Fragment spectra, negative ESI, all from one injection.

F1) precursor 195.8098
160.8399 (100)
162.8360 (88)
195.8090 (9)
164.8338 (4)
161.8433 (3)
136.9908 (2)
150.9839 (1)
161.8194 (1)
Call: Reads as inorganic or metal-containing ion. (p = 0.80). Observed at 3.6 min. Collision energy 13.2.

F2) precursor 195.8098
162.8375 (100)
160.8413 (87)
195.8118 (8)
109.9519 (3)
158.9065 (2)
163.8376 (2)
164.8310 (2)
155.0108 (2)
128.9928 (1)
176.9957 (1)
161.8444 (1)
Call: Reads as inorganic or metal-containing ion. (p = 0.80). Observed at 5.6 min. Collision energy 13.2.

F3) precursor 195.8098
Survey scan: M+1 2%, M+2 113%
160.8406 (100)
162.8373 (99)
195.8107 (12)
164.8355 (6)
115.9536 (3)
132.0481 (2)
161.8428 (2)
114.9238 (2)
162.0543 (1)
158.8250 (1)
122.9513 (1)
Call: Reads as inorganic or metal-containing ion. (p = 0.80). Observed at 1.3 min. Collision energy 13.2.

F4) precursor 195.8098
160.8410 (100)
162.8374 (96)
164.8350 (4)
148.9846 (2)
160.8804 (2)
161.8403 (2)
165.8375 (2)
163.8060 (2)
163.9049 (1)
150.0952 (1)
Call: Reads as inorganic or metal-containing ion. (p = 0.80). Observed at 4.0 min. Collision energy 13.2.

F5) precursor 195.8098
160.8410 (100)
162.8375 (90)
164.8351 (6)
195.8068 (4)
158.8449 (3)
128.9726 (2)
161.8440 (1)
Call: Reads as inorganic or metal-containing ion. (p = 0.80). Observed at 3.1 min. Collision energy 13.2.

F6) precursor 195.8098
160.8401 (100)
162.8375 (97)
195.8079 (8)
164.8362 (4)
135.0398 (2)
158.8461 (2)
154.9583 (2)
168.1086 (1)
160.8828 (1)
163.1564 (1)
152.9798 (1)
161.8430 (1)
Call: Reads as inorganic or metal-containing ion. (p = 0.80). Observed at 4.6 min. Collision energy 13.2.

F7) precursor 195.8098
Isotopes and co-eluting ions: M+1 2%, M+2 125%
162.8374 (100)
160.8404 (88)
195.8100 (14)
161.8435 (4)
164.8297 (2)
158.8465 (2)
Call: Reads as inorganic or metal-containing ion. (p = 0.80). Observed at 2.5 min. Collision energy 13.2.

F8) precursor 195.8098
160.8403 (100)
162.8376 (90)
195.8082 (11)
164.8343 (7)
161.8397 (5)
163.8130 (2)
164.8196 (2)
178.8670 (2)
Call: Reads as inorganic or metal-containing ion. (p = 0.80). Observed at 0.3 min. Collision energy 13.2.

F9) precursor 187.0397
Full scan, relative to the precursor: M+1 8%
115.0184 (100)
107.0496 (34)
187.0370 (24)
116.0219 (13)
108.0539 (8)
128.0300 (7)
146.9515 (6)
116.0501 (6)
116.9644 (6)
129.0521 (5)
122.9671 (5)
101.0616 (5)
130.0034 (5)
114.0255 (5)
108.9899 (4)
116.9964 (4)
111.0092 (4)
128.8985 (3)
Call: Tentative formulas, best first: C11H7O3- (28% of fragment height). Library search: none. Observed at 1.2 min. Collision energy 12.5.

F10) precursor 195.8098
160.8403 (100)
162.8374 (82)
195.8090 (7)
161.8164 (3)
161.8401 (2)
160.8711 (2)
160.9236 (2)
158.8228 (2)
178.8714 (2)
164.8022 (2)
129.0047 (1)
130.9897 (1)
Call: Reads as inorganic or metal-containing ion. (p = 0.80). Observed at 5.0 min. Collision energy 13.2.

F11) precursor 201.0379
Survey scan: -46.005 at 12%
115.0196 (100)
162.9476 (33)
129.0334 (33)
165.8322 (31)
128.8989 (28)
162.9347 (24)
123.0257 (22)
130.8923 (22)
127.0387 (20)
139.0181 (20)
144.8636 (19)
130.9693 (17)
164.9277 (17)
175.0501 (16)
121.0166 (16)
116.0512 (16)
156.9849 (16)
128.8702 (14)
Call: Mass differences fit C2H2O3 to 127.0387. No formula scored well. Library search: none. Observed at 1.2 min. Collision energy 14.

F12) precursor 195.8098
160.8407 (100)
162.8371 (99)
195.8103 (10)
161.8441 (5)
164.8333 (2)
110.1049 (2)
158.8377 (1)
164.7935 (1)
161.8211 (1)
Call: Reads as inorganic or metal-containing ion. (p = 0.80). Observed at 2.0 min. Collision energy 13.2.

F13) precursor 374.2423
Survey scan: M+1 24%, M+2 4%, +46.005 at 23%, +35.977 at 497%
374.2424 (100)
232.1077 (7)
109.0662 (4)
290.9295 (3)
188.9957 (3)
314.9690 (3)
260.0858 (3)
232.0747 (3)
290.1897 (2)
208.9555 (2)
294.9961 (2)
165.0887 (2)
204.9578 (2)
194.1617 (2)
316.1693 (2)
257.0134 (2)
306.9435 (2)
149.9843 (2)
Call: Tentative composition C21H32N3O3-. This ion alone may not settle the call. Observed at 5.8 min. Collision energy 27.

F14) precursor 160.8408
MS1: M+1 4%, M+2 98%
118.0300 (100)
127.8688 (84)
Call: Reads as inorganic or metal-containing ion. A better scan would help confirm this. (p = 0.77). Observed at 4.0 min. Collision energy 10.4.

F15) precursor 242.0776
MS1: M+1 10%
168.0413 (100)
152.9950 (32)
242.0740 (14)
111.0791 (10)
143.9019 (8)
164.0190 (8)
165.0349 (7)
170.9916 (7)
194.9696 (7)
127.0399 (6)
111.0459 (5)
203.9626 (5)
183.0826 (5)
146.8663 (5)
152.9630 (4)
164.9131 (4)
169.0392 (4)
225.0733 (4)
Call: Tentative formulas, best first: C7H17NO6P- (41% of fragment height). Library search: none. Observed at 2.0 min. Collision energy 16.9.

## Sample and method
Sample origin: Homo sapiens
Instrument: Agilent 6550 QTOF
Sample: material: follicular fluid; clinical group: unexplained infertility; method: RPLC negative mode; sample source: Follicular fluid; fertility status: UI
Dataset: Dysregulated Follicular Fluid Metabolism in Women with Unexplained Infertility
